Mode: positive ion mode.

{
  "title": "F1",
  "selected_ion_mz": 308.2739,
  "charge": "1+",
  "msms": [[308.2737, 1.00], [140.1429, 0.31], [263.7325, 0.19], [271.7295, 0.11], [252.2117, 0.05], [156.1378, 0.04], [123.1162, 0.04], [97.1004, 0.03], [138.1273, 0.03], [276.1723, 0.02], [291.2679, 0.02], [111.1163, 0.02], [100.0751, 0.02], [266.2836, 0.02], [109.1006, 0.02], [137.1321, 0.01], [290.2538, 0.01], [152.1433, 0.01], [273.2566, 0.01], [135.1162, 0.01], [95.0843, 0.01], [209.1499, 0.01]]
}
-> Low-mass fragments fit 97.1004 C7H13+. No confident formula. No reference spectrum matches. tR 21.0 min.

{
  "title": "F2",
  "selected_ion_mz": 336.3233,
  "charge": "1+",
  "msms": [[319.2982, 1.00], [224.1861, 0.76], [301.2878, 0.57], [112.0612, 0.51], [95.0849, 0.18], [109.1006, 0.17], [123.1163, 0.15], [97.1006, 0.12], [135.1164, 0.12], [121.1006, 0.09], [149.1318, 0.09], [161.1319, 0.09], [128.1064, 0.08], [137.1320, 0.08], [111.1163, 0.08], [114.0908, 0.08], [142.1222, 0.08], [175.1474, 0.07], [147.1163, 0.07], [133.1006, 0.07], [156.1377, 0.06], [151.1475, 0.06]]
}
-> Low-mass fragments fit 135.1164 C10H15+, 133.1006 C10H13+, 123.1163 C9H15+, 121.1006 C9H13+, 111.1163 C8H15+, 109.1006 C8H13+, 97.1006 C7H13+, 95.0849 C7H11+. No confident formula. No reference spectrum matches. tR 21.2 min.

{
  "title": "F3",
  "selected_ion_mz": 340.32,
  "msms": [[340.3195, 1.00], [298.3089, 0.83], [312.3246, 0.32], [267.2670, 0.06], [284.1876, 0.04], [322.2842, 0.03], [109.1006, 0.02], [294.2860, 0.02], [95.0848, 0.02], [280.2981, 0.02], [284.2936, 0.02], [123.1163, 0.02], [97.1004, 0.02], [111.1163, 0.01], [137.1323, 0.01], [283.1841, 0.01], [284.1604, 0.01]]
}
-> No confident formula. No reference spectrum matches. tR 21.1 min.

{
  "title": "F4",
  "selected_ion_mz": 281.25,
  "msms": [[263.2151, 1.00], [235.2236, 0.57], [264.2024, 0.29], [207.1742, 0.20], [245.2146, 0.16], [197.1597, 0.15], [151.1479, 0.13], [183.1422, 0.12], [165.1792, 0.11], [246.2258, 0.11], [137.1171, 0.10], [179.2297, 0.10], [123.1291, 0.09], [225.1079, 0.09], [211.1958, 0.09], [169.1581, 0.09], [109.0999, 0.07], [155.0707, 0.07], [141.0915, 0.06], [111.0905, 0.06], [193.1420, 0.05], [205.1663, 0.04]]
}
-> No confident formula. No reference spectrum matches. tR 22.3 min.

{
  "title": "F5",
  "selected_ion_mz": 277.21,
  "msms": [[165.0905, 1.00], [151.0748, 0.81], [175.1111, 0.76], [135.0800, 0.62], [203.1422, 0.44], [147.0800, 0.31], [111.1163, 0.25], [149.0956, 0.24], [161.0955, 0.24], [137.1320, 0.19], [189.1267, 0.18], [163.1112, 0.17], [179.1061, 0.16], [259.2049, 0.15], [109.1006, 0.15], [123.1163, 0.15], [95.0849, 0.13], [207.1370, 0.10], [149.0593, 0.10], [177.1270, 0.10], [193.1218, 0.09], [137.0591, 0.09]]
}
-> Low-mass fragments fit 111.1163 C8H15+. No confident formula. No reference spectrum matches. tR 20.8 min.

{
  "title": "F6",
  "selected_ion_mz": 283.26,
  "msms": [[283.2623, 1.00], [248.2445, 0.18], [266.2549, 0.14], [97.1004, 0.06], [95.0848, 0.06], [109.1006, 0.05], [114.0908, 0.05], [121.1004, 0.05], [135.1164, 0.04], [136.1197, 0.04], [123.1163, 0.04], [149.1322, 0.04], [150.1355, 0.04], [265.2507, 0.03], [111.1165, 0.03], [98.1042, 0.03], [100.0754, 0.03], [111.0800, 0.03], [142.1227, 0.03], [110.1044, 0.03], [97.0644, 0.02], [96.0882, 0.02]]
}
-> No confident formula. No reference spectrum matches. tR 22.2 min.

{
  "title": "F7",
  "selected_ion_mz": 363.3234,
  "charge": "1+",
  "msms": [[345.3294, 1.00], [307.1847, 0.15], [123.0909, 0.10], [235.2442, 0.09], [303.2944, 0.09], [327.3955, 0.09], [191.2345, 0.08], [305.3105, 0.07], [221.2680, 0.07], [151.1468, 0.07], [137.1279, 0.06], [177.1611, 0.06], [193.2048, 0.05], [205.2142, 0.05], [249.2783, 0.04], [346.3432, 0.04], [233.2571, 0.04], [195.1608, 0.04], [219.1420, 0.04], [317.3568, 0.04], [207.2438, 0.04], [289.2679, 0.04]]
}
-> Low-mass fragments fit 151.1468 C11H19+, 123.0909 C7H11N2+. No confident formula. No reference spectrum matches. tR 20.8 min.

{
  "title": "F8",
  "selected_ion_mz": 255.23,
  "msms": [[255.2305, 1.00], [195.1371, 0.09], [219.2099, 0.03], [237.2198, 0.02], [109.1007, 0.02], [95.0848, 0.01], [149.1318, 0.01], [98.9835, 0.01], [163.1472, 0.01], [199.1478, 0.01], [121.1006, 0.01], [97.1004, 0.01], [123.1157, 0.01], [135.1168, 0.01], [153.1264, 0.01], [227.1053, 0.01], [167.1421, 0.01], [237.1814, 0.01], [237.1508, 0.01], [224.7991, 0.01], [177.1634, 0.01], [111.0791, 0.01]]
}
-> Low-mass fragments fit 123.1157 C9H15+, 109.1007 C8H13+, 97.1004 C7H13+, 95.0848 C7H11+. No confident formula. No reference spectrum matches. tR 21.9 min.

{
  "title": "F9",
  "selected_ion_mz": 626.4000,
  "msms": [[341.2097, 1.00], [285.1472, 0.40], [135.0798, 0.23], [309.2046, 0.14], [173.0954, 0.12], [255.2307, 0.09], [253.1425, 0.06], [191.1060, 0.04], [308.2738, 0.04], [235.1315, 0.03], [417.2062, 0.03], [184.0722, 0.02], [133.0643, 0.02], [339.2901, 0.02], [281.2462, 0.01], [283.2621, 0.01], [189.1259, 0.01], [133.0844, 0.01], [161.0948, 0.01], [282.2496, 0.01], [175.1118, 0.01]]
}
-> No confident formula. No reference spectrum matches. tR 20.5 min.

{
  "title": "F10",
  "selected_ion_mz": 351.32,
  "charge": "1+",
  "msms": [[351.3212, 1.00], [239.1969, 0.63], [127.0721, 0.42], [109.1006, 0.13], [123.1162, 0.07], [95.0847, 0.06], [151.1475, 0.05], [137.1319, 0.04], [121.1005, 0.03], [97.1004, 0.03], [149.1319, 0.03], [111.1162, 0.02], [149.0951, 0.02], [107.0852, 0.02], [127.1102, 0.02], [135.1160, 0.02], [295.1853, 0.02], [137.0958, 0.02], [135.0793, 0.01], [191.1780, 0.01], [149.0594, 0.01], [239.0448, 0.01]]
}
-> Low-mass fragments fit 151.1475 C11H19+, 137.1319 C10H17+, 123.1162 C9H15+, 109.1006 C8H13+, 95.0847 C7H11+. No confident formula. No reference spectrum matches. tR 21.3 min.

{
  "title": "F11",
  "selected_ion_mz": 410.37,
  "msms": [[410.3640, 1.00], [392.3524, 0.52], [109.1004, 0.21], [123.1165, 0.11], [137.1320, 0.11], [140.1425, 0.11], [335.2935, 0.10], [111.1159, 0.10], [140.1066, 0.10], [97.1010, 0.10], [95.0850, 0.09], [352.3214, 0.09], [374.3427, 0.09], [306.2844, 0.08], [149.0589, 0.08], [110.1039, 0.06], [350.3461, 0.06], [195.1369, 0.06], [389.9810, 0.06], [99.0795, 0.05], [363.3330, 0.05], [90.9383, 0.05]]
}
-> Low-mass fragments fit 140.1425 C9H18N+, 140.1066 C8H14NO+, 137.1320 C10H17+, 123.1165 C9H15+, 111.1159 C8H15+, 109.1004 C8H13+, 97.1010 C7H13+, 95.0850 C7H11+. No confident formula. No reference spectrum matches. tR 21.6 min.

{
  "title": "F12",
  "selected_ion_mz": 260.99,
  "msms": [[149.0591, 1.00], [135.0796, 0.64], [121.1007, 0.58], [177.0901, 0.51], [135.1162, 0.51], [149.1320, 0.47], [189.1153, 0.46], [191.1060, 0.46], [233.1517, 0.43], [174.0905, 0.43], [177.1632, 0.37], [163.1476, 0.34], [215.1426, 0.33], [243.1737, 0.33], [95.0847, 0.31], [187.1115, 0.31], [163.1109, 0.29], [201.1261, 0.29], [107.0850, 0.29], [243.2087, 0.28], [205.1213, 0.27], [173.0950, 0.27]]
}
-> No confident formula. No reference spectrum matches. tR 22.4 min.

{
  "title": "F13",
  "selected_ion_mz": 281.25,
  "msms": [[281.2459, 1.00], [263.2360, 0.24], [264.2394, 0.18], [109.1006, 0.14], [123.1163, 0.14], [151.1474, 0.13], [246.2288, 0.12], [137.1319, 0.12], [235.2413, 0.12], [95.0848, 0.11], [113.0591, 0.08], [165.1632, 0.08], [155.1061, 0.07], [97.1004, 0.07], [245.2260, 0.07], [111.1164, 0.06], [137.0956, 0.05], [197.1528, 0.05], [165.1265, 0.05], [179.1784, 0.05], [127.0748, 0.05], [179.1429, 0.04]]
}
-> No confident formula. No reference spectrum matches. tR 21.3 min.

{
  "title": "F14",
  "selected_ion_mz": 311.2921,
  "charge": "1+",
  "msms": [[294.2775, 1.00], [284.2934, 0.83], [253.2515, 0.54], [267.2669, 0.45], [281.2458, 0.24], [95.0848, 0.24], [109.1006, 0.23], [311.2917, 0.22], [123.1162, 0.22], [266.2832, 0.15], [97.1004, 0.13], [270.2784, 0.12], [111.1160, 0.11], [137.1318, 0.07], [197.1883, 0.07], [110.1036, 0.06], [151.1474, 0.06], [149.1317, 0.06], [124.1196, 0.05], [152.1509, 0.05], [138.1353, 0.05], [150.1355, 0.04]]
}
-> Low-mass fragments fit 151.1474 C11H19+, 137.1318 C10H17+, 123.1162 C9H15+, 111.1160 C8H15+, 109.1006 C8H13+, 97.1004 C7H13+, 95.0848 C7H11+. No confident formula. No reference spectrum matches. tR 20.7 min.

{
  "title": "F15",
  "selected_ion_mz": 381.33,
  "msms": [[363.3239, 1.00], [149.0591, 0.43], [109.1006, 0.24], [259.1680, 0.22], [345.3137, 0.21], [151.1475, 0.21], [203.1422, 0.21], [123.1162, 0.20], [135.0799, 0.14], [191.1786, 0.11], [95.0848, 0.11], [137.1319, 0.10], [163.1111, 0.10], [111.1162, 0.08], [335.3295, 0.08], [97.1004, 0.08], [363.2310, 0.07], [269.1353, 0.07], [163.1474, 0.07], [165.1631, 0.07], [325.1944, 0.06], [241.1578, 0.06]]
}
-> Low-mass fragments fit 165.1631 C12H21+, 163.1474 C12H19+, 151.1475 C11H19+, 137.1319 C10H17+, 123.1162 C9H15+, 111.1162 C8H15+, 109.1006 C8H13+, 97.1004 C7H13+, 95.0848 C7H11+. No confident formula. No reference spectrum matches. tR 21.7 min.

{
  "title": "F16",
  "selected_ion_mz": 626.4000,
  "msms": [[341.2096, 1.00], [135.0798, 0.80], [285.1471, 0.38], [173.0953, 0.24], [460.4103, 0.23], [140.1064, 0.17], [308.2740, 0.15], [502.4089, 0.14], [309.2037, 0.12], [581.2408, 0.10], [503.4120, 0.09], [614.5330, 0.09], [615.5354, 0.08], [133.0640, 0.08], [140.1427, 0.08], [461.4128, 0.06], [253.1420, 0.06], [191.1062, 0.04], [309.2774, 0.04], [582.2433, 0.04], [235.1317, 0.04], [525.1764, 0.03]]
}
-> Low-mass fragments fit 140.1427 C9H18N+. No confident formula. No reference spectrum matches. tR 21.7 min.

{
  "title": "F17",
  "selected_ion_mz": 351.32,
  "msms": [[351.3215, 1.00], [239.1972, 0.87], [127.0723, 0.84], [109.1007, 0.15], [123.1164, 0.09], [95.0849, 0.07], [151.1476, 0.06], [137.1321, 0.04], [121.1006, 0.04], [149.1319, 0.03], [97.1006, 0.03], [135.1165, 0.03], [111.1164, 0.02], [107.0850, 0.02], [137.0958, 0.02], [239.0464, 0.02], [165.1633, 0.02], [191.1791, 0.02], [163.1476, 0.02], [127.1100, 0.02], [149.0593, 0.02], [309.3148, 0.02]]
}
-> Low-mass fragments fit 151.1476 C11H19+, 123.1164 C9H15+, 109.1007 C8H13+, 95.0849 C7H11+. No confident formula. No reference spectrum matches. tR 22.3 min.

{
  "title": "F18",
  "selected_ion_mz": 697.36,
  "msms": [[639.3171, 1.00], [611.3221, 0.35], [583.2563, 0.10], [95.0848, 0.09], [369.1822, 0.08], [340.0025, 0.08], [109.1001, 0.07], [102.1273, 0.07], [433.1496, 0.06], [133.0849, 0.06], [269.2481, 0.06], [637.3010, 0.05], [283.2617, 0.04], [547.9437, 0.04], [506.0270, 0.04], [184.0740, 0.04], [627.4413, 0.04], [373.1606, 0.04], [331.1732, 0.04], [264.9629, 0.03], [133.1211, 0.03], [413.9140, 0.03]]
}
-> Low-mass fragments fit 109.1001 C8H13+, 102.1273 C6H16N+, 95.0848 C7H11+. No confident formula. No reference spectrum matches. tR 20.5 min.

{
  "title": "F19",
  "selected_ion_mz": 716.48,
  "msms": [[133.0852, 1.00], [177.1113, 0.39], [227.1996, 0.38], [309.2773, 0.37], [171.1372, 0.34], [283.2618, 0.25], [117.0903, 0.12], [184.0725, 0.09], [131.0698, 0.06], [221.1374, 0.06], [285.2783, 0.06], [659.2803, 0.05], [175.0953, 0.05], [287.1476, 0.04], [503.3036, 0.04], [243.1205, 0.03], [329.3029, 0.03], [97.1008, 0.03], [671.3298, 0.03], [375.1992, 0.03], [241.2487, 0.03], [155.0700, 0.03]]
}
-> No confident formula. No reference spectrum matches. tR 21.0 min.

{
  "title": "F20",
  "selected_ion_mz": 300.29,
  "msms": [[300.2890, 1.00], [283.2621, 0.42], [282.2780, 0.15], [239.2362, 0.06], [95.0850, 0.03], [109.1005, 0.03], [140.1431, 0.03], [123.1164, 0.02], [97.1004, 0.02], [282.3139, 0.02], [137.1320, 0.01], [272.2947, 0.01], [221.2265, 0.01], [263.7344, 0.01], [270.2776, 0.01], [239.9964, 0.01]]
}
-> Low-mass fragments fit 140.1431 C9H18N+, 95.0850 C7H11+. No confident formula. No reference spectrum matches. tR 21.6 min.

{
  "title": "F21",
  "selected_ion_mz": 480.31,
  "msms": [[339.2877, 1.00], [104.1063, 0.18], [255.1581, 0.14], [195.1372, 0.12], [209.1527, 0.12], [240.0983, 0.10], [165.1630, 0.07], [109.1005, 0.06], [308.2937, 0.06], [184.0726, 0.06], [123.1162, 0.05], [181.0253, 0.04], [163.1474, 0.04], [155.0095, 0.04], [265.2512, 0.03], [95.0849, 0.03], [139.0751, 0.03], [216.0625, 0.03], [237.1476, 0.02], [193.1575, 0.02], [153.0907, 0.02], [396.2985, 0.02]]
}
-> Low-mass fragments fit 165.1630 C12H21+, 109.1005 C8H13+, 104.1063 C5H14NO+. Commonly read as 104.1063 (choline), though other structures fit. No confident formula. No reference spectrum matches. tR 20.6 min.

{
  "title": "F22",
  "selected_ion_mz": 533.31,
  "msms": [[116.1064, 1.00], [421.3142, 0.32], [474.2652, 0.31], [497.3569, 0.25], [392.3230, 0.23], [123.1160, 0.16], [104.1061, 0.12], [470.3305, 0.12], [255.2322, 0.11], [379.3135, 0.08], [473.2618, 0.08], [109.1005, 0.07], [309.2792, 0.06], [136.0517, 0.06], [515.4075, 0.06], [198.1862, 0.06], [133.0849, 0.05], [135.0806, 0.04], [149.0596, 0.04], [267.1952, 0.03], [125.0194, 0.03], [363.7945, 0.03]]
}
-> Low-mass fragments fit 123.1160 C9H15+, 109.1005 C8H13+, 104.1061 C5H14NO+. No confident formula. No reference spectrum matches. tR 20.6 min.

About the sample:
Source: Homo sapiens
Instrument: LTQ Orbitrap Velos
Treatment: mock infection
Time: 48 h
Method: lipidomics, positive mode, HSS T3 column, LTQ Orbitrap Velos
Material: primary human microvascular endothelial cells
Extract: MPLEx chloroform phase (lipids)
Data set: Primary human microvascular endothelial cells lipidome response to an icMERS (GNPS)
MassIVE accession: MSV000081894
